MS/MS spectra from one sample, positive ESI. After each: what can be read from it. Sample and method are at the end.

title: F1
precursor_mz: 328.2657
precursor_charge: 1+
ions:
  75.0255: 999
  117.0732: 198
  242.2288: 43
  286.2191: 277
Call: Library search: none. Ranked ion formulas (unconfirmed): C19H38NOS+, score 0.38. Neutral losses: C3H6 to 286.2191. tR 238 s.

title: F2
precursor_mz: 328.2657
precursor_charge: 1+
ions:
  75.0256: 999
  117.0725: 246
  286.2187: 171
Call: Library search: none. Ranked ion formulas (unconfirmed): C19H38NOS+, score 0.36. Neutral losses: C3H6 to 286.2187. tR 231 s.

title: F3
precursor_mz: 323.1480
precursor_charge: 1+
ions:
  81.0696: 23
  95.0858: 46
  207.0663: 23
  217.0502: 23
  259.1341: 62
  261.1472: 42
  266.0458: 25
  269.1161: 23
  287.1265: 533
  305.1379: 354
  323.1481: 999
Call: C17H23O6+; most likely C17H22O6 as [M+H]+. No structure assigned. tR 240 s.
Assigned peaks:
323.1481: precursor
305.1379: C17H21O5+ loss of H2O
287.1265: C17H19O4+ loss of 2 H2O
269.1161: C17H17O3+ loss of 3 H2O
261.1472: C16H21O3+ loss of CH2O3
95.0858: C7H11+
81.0696: C6H9+

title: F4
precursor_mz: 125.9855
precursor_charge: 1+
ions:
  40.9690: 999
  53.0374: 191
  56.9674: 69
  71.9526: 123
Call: Reads as inorganic or metal-containing ion. tR 239 s.

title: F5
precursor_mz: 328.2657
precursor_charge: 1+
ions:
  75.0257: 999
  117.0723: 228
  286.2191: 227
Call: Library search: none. Ranked ion formulas (unconfirmed): C19H38NOS+, score 0.38. Neutral losses: C3H6 to 286.2191. tR 240 s.

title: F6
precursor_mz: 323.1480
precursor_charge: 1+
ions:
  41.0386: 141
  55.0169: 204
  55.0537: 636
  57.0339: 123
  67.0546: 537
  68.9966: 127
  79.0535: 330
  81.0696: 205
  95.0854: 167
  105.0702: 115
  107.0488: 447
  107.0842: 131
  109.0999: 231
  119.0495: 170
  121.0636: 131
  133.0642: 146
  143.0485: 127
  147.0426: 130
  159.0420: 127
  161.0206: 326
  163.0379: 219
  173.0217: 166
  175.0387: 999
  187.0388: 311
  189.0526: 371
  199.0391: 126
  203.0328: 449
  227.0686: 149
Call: Reads as metal adduct ion. tR 234 s.

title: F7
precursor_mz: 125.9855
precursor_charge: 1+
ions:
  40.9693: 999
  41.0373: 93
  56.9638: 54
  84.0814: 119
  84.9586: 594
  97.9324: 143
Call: Reads as inorganic or metal-containing ion. tR 240 s.

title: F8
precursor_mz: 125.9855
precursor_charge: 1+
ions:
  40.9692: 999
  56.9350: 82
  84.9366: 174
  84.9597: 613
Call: Reads as inorganic or metal-containing ion. This scan alone may not settle the call. tR 238 s.

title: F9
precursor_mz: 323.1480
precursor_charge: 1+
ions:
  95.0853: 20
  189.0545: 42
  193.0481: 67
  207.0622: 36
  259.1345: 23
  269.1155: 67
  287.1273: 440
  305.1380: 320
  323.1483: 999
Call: C17H23O6+; most likely C17H22O6 as [M+H]+. No structure assigned. tR 238 s.
Assigned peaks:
323.1483: precursor
305.1380: C17H21O5+ loss of H2O
287.1273: C17H19O4+ loss of 2 H2O
269.1155: C17H17O3+ loss of 3 H2O
193.0481: C10H9O4+ loss of C7H14O2
189.0545: C11H9O3+ loss of C6H14O3
95.0853: C7H11+

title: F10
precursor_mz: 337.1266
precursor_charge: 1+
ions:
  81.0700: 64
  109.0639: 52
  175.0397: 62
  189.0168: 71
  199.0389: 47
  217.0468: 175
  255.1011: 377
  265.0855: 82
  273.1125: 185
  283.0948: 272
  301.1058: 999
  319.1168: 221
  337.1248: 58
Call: C17H21O7+; most likely C17H20O7 as [M+H]+. No structure assigned. tR 236 s.
Assigned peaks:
337.1248: precursor
319.1168: C17H19O6+ loss of H2O
301.1058: C17H17O5+ loss of 2 H2O
283.0948: C17H15O4+ loss of 3 H2O
265.0855: C17H13O3+ loss of H8O4
255.1011: C16H15O3+ loss of CH6O4
109.0639: C7H9O+
81.0700: C6H9+

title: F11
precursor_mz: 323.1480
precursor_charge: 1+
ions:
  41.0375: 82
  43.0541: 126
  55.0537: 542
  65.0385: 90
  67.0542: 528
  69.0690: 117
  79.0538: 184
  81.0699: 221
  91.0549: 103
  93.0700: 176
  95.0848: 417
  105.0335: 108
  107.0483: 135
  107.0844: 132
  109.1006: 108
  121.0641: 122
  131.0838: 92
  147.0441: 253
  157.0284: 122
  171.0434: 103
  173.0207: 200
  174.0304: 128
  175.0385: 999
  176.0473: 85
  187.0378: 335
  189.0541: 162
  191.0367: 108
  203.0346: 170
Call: Reads as metal adduct ion. tR 233 s.

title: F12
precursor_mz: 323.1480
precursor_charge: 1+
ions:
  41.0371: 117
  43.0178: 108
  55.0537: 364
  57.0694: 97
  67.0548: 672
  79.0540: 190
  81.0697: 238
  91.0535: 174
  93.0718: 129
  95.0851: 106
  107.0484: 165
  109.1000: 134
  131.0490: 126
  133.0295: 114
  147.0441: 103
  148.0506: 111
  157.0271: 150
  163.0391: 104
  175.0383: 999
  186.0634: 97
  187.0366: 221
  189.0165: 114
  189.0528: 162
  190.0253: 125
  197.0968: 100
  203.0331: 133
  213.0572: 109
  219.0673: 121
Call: Reads as metal adduct ion. tR 236 s.

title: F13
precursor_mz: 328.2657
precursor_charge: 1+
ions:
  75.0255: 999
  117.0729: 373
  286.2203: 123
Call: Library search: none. Ranked ion formulas (unconfirmed): C19H38NOS+, score 0.39. Neutral losses: C3H6 to 286.2203. tR 242 s.

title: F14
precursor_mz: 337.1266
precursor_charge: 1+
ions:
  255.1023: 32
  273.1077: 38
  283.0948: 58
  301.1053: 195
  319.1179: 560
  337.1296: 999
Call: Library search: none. Ranked ion formulas (unconfirmed): C17H21O7+, score 0.96. The first would be C17H20O7 as [M+H]+. Assuming C17H21O7+: main product ions: 319.1179 C17H19O6+, 301.1053 C17H17O5+, 283.0948 C17H15O4+. Neutral losses: 2 H2O to 301.1053, 3 H2O to 283.0948. tR 235 s.

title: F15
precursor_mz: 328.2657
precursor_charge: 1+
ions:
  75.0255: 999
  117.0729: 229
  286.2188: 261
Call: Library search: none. Ranked ion formulas (unconfirmed): C19H38NOS+, score 0.53. The first would be C19H37NOS as [M+H]+. Assuming C19H38NOS+: main product ions: 286.2188 C16H32NOS+, 117.0729 C6H13S+, 75.0255 C3H7S+. Neutral losses: C3H6 to 286.2188. tR 235 s.

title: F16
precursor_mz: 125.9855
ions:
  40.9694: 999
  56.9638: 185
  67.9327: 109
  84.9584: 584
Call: Reads as inorganic or metal-containing ion. tR 229 s.

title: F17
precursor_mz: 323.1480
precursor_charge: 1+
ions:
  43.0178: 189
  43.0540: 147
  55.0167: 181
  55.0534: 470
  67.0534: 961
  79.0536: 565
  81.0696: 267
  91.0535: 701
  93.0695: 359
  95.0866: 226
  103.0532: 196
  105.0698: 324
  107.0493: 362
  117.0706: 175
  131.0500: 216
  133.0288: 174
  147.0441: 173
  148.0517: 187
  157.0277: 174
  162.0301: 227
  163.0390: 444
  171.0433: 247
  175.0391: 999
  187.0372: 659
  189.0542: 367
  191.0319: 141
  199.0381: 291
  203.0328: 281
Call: Reads as metal adduct ion. tR 240 s.

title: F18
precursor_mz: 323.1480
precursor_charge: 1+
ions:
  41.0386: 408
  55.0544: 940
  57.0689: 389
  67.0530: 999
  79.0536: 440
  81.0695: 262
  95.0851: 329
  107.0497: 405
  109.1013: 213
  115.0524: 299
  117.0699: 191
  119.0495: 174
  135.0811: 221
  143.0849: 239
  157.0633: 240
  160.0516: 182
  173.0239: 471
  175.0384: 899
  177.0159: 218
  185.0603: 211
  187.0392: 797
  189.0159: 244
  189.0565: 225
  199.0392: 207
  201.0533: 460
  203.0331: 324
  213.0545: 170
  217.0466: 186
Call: C17H23O6+; most likely C17H22O6 as [M+H]+. No structure assigned. This scan alone may not settle the call. tR 237 s.
Assigned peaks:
175.0384: C10H7O3+ loss of C7H16O3
160.0516: C10H8O2+•
143.0849: C11H11+ loss of C6H12O6
119.0495: C8H7O+
117.0699: C9H9+
109.1013: C8H13+
107.0497: C7H7O+
95.0851: C7H11+
81.0695: C6H9+
79.0536: C6H7+
57.0689: C4H9+
55.0544: C4H7+
41.0386: C3H5+

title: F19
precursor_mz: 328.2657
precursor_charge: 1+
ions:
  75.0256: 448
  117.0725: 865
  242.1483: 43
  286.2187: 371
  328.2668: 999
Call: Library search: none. Ranked ion formulas (unconfirmed): C19H38NOS+, score 0.36. Neutral losses: C3H6 to 286.2187. tR 237 s.

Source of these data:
Sample origin: Penicillium atrosanguineum
Mass spectrometer: 6545 Q-TOF LC/MS
Preparation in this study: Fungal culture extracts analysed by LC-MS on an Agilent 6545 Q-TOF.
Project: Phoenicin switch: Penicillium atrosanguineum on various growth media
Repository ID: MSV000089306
